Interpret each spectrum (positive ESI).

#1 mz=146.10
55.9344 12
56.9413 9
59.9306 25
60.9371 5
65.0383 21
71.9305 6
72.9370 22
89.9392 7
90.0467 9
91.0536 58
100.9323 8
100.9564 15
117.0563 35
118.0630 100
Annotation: Reads as inorganic or metal-containing ion. This scan alone may not settle the call. Estimated probability 0.78. It comes off at 6.9 min.

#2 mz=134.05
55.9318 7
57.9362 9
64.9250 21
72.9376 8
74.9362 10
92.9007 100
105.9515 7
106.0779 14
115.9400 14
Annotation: Reads as inorganic or metal-containing ion. Estimated probability 0.80. It comes off at 6.9 min.

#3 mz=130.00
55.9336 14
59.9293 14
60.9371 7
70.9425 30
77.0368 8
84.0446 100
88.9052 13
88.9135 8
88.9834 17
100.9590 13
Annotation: Reads as inorganic or metal-containing ion. This scan alone may not settle the call. Estimated probability 0.78. It comes off at 6.9 min.

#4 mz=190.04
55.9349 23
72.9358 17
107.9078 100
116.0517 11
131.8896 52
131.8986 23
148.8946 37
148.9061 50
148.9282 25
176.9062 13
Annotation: Reads as inorganic or metal-containing ion. Estimated probability 0.80. It comes off at 6.9 min.

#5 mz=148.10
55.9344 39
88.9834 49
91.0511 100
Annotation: Reads as inorganic or metal-containing ion. This scan alone may not settle the call. Estimated probability 0.78. It comes off at 6.9 min.

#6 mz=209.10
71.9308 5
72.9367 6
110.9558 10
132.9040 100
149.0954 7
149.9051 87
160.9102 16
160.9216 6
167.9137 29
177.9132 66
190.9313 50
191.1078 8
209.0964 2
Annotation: Reads as inorganic or metal-containing ion. Estimated probability 0.80. It comes off at 6.9 min.

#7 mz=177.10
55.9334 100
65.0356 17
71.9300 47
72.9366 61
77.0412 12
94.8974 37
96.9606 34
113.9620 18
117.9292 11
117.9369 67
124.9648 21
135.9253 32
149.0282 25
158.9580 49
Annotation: Reads as inorganic or metal-containing ion. Estimated probability 0.80. It comes off at 6.9 min.

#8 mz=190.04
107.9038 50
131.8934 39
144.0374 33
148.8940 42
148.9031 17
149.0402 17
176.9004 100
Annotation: Reads as inorganic or metal-containing ion. This scan alone may not settle the call. Estimated probability 0.78. It comes off at 6.9 min.

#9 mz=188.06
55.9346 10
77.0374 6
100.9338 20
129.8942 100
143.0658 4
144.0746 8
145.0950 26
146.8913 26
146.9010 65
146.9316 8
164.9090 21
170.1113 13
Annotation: Reads as inorganic or metal-containing ion. Estimated probability 0.80. It comes off at 6.9 min.

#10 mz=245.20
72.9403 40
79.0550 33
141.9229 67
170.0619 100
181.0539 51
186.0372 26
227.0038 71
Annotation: Reads as inorganic or metal-containing ion. This scan alone may not settle the call. Estimated probability 0.78. It comes off at 6.9 min.

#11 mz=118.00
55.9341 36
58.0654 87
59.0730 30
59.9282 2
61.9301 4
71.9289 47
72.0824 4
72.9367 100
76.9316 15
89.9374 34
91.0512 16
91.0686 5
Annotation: Reads as inorganic or metal-containing ion. Estimated probability 0.80. It comes off at 6.9 min.

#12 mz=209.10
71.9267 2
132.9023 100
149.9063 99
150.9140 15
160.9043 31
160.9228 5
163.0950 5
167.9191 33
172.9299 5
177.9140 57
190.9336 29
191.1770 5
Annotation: Reads as inorganic or metal-containing ion. Estimated probability 0.80. The spectrum may be mixed. It comes off at 6.9 min.

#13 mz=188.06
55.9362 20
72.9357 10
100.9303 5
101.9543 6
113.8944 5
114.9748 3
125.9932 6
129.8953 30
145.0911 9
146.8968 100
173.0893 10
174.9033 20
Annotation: Reads as inorganic or metal-containing ion. Estimated probability 0.80. It comes off at 6.9 min.

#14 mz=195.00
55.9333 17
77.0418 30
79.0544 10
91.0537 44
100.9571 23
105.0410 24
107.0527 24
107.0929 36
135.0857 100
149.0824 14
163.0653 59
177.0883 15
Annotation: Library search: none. Formula: undetermined. It comes off at 6.9 min.

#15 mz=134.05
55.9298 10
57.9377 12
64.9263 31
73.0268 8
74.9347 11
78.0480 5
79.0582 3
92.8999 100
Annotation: Reads as inorganic or metal-containing ion. Estimated probability 0.80. It comes off at 6.9 min.

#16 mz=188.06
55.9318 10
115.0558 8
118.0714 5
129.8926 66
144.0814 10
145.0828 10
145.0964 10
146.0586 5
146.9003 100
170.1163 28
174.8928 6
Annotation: Reads as inorganic or metal-containing ion. This scan alone may not settle the call. Estimated probability 0.78. It comes off at 6.9 min.

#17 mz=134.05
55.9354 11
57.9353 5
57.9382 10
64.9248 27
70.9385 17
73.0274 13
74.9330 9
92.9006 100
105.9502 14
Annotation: Reads as inorganic or metal-containing ion. Estimated probability 0.80. It comes off at 6.9 min.

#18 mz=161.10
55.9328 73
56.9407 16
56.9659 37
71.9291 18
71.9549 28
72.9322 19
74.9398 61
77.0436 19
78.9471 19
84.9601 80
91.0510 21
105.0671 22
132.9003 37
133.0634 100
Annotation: Reads as inorganic or metal-containing ion. This scan alone may not settle the call. Estimated probability 0.78. It comes off at 6.9 min.

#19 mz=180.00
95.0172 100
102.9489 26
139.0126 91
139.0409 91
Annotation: Reads as inorganic or metal-containing ion. This scan alone may not settle the call. Estimated probability 0.78. It comes off at 6.9 min.

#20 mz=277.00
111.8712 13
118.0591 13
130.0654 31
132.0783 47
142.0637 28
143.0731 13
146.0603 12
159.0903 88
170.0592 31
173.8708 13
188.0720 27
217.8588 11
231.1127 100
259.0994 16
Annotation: Reads as inorganic or metal-containing ion. This scan alone may not settle the call. Estimated probability 0.78. It comes off at 6.9 min.

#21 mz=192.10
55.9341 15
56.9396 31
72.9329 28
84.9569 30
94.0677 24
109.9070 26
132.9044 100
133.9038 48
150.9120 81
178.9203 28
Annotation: Reads as inorganic or metal-containing ion. Estimated probability 0.80. It comes off at 6.9 min.

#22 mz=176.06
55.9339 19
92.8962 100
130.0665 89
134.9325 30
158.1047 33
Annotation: Reads as inorganic or metal-containing ion. This scan alone may not settle the call. Estimated probability 0.78. It comes off at 6.9 min.

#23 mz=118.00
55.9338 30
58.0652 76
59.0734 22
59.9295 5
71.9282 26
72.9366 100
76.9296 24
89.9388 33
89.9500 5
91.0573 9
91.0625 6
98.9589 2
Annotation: Reads as inorganic or metal-containing ion. Estimated probability 0.80. It comes off at 6.9 min.

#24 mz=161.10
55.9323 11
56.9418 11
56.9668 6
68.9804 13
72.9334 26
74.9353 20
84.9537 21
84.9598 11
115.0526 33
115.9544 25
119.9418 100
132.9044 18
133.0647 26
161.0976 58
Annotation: Reads as inorganic or metal-containing ion. This scan alone may not settle the call. Estimated probability 0.78. It comes off at 6.9 min.

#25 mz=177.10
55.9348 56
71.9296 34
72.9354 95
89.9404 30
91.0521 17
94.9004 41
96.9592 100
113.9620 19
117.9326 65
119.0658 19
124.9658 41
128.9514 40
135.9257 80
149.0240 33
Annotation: Reads as inorganic or metal-containing ion. Estimated probability 0.80. It comes off at 6.9 min.

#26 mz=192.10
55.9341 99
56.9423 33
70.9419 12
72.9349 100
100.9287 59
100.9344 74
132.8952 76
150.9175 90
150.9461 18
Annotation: Reads as inorganic or metal-containing ion. This scan alone may not settle the call. Estimated probability 0.78. It comes off at 6.9 min.

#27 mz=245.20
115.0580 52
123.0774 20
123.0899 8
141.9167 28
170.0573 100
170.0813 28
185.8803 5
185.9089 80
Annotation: Reads as inorganic or metal-containing ion. This scan alone may not settle the call. Estimated probability 0.78. It comes off at 6.9 min.

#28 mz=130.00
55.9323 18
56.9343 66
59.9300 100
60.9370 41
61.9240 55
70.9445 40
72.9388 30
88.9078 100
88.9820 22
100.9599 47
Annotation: Reads as inorganic or metal-containing ion. Estimated probability 0.80. It comes off at 6.9 min.

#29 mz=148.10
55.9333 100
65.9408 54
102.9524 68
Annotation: Reads as inorganic or metal-containing ion. This scan alone may not settle the call. Estimated probability 0.78. It comes off at 6.9 min.

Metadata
Organism or sample type: Mus musculus
Acquired on: ABI Sciex 5600 TripleTOF
This injection: genotype: wild type; material: serum; treatment: PCB126; chromatography: Reversed phase; ACQUITY UPLC BEH C18 (100 x 2.1mm,1.7um)
Project: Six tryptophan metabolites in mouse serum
